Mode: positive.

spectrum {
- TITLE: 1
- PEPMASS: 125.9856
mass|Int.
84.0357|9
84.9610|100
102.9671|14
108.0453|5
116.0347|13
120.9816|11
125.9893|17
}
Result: Likely calcium adduct ion: CaC3H4NO2+. Confidence 0.65. Eluted at 88 s.

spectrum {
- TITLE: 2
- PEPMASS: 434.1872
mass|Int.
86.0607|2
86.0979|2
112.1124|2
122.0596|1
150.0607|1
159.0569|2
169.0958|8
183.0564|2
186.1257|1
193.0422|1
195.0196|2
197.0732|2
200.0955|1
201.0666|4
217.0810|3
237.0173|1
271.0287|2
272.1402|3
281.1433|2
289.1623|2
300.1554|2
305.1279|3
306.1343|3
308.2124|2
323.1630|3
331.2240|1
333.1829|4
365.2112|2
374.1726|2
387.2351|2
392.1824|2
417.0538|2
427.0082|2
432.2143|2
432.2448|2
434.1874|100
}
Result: Fragments with one fitting formula: 112.1124 C7H14N+, 86.0607 C4H8NO+. Ranked ion formulas (unconfirmed): C25H28N3O2S+ (score 0.08, explains 87%). Eluted at 89 s.

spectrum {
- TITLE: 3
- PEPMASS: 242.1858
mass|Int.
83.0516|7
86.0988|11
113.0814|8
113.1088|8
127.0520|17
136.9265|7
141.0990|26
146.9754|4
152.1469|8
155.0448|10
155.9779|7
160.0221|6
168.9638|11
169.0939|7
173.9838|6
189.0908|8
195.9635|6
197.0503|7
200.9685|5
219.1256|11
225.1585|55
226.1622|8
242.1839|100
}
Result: Neutral losses: NH3 to 225.1585. Ion formula probably C12H24N3O2+. A better scan would help confirm this. Eluted at 90 s.

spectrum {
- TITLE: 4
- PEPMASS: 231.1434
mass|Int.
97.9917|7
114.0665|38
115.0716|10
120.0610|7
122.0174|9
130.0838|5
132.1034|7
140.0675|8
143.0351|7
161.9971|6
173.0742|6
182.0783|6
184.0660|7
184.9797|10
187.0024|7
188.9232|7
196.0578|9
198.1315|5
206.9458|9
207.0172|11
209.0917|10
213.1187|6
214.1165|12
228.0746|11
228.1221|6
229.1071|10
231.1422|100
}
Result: Neutral losses: NH3 to 214.1165. Ranked ion formulas (unconfirmed): C9H19N4O3+ (score 0.11, explains 25%). Eluted at 90 s.

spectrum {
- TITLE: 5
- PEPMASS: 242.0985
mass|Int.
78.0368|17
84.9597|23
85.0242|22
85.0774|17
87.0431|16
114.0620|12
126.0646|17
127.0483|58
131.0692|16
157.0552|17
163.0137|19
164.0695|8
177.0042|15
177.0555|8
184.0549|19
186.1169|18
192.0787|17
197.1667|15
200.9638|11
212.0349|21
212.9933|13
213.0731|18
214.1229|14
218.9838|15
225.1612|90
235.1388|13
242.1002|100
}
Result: Ion formula probably C11H16NO5+. A better scan would help confirm this. Eluted at 92 s.

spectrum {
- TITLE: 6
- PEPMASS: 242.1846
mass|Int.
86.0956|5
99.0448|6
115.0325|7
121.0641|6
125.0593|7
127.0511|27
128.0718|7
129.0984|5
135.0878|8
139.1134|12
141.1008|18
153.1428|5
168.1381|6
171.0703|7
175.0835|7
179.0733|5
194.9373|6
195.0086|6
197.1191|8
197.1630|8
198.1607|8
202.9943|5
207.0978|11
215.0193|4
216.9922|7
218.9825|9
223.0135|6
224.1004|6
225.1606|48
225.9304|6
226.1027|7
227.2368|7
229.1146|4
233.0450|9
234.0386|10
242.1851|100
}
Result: Neutral losses: CH3NO to 197.1630. Ion formula probably C12H24N3O2+. A better scan would help confirm this. Eluted at 93 s.

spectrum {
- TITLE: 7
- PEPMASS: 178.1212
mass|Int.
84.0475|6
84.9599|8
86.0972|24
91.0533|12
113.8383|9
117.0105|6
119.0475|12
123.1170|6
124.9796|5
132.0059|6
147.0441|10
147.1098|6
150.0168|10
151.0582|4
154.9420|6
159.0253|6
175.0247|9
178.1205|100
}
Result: Neutral losses: C3H9N to 119.0475. Peaks explained: 119.0475 C8H7O+, 91.0533 C7H7+, 86.0972 C5H12N+. Ion formula probably C11H16NO+. Eluted at 94 s.

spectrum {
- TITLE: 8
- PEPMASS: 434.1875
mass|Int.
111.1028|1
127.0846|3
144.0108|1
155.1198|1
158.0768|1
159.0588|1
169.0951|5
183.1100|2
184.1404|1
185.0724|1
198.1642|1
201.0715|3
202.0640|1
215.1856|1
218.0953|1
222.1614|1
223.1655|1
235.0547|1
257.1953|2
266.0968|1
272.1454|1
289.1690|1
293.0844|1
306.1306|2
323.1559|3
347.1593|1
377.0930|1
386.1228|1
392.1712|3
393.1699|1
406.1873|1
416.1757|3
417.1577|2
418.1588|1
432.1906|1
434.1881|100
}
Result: Neutral losses: NH3 to 417.1577, H2O to 416.1757. Ranked ion formulas (unconfirmed): C25H25FN3O3+ (score 0.27, explains 91%); C22H26F2N3O4+ (score 0.20, explains 91%). Eluted at 94 s.

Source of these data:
Sample origin: Mus musculus
Acquired on: maXis
Treatment: normal chow diet
Material: feces
Antibiotics: none
Time: 6 months
Strain: C57Bl/6
Method: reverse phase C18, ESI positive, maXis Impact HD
Extract: ethanol-water (9:1)
Dataset: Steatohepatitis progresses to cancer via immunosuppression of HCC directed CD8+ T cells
